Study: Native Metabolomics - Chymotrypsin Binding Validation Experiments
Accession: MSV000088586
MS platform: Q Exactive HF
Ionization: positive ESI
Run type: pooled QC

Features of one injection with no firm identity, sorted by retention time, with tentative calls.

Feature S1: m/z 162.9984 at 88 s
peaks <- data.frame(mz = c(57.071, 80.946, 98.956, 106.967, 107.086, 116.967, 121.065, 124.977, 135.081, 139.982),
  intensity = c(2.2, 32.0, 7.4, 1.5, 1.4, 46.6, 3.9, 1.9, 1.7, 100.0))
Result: Likely inorganic or metal-containing ion. Confidence 0.80.

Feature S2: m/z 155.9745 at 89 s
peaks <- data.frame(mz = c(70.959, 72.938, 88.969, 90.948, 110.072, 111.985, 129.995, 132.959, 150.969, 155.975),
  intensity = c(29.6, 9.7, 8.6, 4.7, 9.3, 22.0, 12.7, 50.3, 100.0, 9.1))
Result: Likely inorganic or metal-containing ion. Confidence 0.80.

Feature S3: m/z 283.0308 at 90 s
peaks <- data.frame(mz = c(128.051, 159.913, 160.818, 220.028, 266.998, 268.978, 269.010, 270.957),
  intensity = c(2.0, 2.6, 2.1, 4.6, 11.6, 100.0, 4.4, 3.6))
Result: Likely inorganic or metal-containing ion. Confidence 0.80.

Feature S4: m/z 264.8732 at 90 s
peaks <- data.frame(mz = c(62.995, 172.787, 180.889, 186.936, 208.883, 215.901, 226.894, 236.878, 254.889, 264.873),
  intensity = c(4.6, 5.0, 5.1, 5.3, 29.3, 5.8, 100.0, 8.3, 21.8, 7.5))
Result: Likely inorganic or metal-containing ion. Confidence 0.80.

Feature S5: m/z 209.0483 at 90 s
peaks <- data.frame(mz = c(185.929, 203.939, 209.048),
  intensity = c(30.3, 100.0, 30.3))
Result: Likely inorganic or metal-containing ion. A better scan would help confirm this. Confidence 0.78.

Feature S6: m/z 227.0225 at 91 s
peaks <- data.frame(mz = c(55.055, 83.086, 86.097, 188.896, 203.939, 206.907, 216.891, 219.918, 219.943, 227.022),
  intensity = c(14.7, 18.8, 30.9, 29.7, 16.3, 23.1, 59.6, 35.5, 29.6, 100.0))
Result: Likely inorganic or metal-containing ion. Confidence 0.65.

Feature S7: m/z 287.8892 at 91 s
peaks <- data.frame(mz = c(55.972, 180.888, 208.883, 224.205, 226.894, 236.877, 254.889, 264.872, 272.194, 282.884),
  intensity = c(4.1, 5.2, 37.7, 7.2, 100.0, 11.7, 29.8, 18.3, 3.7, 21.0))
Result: Likely inorganic or metal-containing ion. Confidence 0.80.

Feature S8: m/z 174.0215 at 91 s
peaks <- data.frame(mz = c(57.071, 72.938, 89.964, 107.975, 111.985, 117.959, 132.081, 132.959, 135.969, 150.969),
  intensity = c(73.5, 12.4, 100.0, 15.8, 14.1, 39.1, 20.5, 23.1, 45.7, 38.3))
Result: Likely inorganic or metal-containing ion. Confidence 0.80.

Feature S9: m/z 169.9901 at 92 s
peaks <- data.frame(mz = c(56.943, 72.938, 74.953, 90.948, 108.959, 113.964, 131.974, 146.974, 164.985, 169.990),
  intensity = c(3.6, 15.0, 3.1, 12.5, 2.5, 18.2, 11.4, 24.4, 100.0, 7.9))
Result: Likely inorganic or metal-containing ion. Confidence 0.80.

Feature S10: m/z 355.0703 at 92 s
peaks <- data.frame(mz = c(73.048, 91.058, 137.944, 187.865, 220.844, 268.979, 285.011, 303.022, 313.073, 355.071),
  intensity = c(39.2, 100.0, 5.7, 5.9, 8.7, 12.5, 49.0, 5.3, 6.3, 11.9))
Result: Likely siloxane background ion. Confidence 0.95.

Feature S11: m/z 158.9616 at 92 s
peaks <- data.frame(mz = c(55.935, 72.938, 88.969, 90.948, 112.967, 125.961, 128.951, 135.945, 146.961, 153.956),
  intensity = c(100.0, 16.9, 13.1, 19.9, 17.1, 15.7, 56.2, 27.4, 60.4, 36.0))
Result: Likely inorganic or metal-containing ion. Confidence 0.80.

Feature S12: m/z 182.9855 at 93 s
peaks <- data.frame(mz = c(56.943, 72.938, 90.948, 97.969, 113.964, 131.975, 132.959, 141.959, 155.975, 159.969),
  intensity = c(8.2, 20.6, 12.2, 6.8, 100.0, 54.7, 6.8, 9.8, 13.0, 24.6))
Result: Likely inorganic or metal-containing ion. Confidence 0.80.

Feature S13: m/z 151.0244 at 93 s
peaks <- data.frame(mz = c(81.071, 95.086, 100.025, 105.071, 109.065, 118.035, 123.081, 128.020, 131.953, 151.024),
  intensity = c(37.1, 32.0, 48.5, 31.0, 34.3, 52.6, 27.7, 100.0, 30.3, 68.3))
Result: Not annotated.

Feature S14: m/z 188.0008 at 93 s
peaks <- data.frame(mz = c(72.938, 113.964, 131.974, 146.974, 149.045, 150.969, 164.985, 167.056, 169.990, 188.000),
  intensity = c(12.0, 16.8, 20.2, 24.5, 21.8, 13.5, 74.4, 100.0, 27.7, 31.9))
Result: Likely siloxane background ion. Confidence 0.95.

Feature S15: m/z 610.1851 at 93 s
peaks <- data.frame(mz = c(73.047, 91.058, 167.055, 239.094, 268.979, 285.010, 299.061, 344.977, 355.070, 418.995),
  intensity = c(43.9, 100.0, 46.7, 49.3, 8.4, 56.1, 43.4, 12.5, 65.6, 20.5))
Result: Likely siloxane background ion. Confidence 0.95.

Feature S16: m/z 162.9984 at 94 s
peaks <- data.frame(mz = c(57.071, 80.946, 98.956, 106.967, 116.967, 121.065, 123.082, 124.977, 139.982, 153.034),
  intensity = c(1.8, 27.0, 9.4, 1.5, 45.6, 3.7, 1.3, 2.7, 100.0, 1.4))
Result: Likely inorganic or metal-containing ion. Confidence 0.80.

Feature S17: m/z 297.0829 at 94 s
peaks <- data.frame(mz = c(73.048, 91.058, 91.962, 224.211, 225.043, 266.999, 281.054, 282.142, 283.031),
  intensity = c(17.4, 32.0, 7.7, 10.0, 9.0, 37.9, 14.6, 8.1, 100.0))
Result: Reads as iron adduct ion (FeC10H25O4S+). Confidence 0.68.

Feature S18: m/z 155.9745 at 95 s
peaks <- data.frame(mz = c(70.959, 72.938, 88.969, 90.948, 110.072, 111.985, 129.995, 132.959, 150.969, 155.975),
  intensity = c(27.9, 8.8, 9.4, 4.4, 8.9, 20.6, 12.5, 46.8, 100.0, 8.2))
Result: Likely inorganic or metal-containing ion. Confidence 0.80.

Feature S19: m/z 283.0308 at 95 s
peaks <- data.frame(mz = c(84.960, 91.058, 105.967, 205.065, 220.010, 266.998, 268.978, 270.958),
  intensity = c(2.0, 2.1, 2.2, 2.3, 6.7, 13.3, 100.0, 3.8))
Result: Likely inorganic or metal-containing ion. Confidence 0.80.

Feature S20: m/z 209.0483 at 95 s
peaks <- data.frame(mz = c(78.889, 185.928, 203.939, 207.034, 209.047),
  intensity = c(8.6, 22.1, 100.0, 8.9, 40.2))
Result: Likely inorganic or metal-containing ion. Confidence 0.80.

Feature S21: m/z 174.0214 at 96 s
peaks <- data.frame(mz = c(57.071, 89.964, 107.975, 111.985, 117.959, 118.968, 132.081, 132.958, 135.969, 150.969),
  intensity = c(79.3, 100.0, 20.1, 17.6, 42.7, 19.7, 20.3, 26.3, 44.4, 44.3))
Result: Likely inorganic or metal-containing ion. Confidence 0.80.

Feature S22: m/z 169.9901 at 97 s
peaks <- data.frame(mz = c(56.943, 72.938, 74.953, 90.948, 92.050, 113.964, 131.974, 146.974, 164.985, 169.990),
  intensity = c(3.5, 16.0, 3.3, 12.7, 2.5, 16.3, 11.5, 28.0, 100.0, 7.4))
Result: Likely inorganic or metal-containing ion. Confidence 0.80.

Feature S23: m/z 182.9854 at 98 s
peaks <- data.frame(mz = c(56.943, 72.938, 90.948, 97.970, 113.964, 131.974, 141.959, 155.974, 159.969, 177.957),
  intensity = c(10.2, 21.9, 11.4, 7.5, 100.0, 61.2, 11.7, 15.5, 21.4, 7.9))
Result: Likely inorganic or metal-containing ion. Confidence 0.80.

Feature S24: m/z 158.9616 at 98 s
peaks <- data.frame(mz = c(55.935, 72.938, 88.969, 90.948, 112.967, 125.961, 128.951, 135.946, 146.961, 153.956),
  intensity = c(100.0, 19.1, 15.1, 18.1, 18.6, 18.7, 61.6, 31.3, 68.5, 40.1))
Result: Likely inorganic or metal-containing ion. Confidence 0.80.

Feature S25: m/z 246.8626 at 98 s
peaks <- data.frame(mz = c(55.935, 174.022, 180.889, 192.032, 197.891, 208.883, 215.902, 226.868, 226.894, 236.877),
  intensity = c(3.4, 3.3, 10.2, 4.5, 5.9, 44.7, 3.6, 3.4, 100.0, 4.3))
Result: Likely inorganic or metal-containing ion. Confidence 0.80.

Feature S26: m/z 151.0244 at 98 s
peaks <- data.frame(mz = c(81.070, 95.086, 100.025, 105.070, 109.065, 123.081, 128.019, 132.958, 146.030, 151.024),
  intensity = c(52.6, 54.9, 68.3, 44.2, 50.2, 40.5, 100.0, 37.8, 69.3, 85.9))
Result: Unassigned.

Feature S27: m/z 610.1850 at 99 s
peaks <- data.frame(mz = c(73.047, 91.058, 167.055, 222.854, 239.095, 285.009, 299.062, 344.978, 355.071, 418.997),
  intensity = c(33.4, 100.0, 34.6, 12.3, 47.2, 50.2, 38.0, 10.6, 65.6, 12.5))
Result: Likely siloxane background ion. Confidence 0.95.

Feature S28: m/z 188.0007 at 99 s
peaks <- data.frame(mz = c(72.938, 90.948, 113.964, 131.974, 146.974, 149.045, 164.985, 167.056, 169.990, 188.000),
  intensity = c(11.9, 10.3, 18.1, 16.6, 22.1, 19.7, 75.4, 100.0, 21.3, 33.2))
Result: Likely siloxane background ion. Confidence 0.95.

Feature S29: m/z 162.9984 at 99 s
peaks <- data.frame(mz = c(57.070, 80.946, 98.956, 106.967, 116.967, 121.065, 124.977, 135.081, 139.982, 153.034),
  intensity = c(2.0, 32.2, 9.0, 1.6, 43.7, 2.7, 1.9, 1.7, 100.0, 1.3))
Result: Likely inorganic or metal-containing ion. Confidence 0.80.

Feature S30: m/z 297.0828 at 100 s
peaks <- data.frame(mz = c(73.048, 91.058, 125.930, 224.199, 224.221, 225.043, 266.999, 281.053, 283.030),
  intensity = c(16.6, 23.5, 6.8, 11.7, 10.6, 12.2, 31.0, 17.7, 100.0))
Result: Reads as iron adduct ion (FeC10H25O4S+). Confidence 0.68.

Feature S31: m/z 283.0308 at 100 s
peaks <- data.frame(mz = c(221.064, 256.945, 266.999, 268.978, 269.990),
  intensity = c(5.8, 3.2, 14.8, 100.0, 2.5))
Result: Likely inorganic or metal-containing ion. Confidence 0.80.

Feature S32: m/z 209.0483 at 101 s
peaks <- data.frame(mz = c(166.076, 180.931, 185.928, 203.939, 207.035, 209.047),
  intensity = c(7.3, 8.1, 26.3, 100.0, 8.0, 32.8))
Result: Likely inorganic or metal-containing ion. Confidence 0.80.

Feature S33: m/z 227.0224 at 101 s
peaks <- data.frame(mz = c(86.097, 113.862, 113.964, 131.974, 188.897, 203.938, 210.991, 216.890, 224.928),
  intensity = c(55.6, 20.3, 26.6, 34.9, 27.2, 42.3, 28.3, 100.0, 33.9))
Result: Likely inorganic or metal-containing ion. Confidence 0.80.

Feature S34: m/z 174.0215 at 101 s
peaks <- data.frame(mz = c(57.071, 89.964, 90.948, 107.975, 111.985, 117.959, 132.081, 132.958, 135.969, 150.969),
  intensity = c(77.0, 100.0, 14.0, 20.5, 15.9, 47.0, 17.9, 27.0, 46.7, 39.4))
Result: Likely inorganic or metal-containing ion. Confidence 0.80.
